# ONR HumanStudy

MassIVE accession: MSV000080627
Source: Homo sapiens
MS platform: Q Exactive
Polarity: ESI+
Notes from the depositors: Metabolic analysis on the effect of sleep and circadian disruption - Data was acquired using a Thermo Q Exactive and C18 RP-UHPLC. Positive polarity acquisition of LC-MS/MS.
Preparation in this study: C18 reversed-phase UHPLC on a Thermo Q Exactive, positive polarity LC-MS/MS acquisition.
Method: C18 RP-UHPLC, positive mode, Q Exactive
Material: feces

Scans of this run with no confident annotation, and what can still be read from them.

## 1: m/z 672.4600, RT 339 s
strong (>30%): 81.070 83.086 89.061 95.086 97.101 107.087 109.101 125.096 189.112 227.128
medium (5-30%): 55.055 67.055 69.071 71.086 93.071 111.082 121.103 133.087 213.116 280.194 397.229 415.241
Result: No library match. No confident formula. Small ions: 111.082 C7H11O+, 109.101 C8H13+, 107.087 C8H11+, 97.101 C7H13+, 95.086 C7H11+, 93.071 C7H9+, 89.061 C4H9O2+, 83.086 C6H11+, 81.070 C6H9+, 71.086 C5H11+, 69.071 C5H9+, 67.055 C5H7+, 55.055 C4H7+. Often a marker: 89.061 (polyethylene glycol unit); isomers are possible.

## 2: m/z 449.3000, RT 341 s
strong (>30%): 98.984 [H4O4P+] 155.010 [C3H8O5P+] 183.042 [C5H12O5P+] 283.262 [C18H35O2+]
medium (5-30%): 57.070 [C4H9+] 67.055 [C5H7+] 69.071 [C5H9+] 71.086 [C5H11+] 81.070 [C6H9+] 83.086 [C6H11+] 85.102 [C6H13+] 95.086 [C7H11+] 97.101 [C7H13+] 109.101 [C8H13+] 127.015 [C2H8O4P+] 141.129 184.048 201.056 284.271 447.357
weak (<5%): 57.034 [C3H5O+] 111.118 [C8H15+]
Result: Tentatively the lipid LPA O-20:2 (C23H45O6P, [M+H]+). Confidence 0.63.

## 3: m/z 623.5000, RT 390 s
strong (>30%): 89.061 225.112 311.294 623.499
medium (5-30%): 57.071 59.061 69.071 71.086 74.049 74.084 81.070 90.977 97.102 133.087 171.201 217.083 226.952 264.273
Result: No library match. No confident formula. Small ions: 97.102 C7H13+, 89.061 C4H9O2+, 81.070 C6H9+, 71.086 C5H11+, 69.071 C5H9+, 59.061 C2H7N2+, 57.071 C4H9+. Often a marker: 89.061 (polyethylene glycol unit); isomers are possible.

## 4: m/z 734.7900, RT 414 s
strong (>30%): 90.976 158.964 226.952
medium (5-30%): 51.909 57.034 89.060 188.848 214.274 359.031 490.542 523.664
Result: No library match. No confident formula. Small ions: 89.060 C4H9O2+, 57.034 C3H5O+. Often a marker: 89.060 (polyethylene glycol unit); isomers are possible.

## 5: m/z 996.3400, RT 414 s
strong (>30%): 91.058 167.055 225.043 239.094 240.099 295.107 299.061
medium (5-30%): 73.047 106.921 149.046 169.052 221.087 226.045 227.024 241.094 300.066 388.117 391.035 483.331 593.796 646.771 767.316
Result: Reads as siloxane background ion. Confidence 0.95.

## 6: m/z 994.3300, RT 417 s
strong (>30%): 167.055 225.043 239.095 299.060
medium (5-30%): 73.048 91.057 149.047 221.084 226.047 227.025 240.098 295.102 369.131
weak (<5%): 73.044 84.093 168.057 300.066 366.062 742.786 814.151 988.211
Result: Reads as siloxane background ion. Confidence 0.95.

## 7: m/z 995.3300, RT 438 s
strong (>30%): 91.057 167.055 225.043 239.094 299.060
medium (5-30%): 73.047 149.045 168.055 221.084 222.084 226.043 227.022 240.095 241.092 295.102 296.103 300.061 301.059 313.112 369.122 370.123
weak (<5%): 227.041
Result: Reads as siloxane background ion. Confidence 0.95.

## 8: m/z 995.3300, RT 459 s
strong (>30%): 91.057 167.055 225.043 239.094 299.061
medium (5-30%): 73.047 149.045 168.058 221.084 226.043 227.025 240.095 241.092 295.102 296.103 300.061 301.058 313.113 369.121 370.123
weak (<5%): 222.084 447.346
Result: Reads as siloxane background ion. Confidence 0.95.

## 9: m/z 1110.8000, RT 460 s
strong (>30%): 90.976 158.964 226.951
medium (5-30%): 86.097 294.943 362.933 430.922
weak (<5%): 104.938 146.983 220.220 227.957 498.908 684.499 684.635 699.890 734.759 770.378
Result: Probably not a sample metabolite as such: salt cluster ion, C16H12O28F6Na15+. Confidence 0.89.

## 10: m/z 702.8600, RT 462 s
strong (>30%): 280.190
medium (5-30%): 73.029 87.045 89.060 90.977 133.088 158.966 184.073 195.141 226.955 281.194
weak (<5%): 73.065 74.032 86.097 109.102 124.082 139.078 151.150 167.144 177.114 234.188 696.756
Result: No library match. No confident formula. Small ions: 89.060 C4H9O2+, 87.045 C4H7O2+, 73.029 C3H5O2+. Often a marker: 89.060 (polyethylene glycol unit); isomers are possible.

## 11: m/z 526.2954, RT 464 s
strong (>30%): 67.054 [C5H7+] 248.900 385.273 [C25H37O3+] 387.289 [C25H39O3+]
medium (5-30%): 55.055 [C4H7+] 79.055 [C6H7+] 81.070 [C6H9+] 88.040 [C3H6NO2+] 91.054 [C7H7+] 93.070 [C7H9+] 95.086 [C7H11+] 105.071 [C8H9+] 106.051 [C3H8NO3+] 107.087 [C8H11+] 117.071 [C9H9+] 119.085 [C9H11+] 131.087 [C10H11+] 145.103 192.913 266.915 341.304 [C21H41O3+] 386.277
Result: Probably LPE 22:6, C27H44NO7P, as [M+H]+. Confidence 0.82.
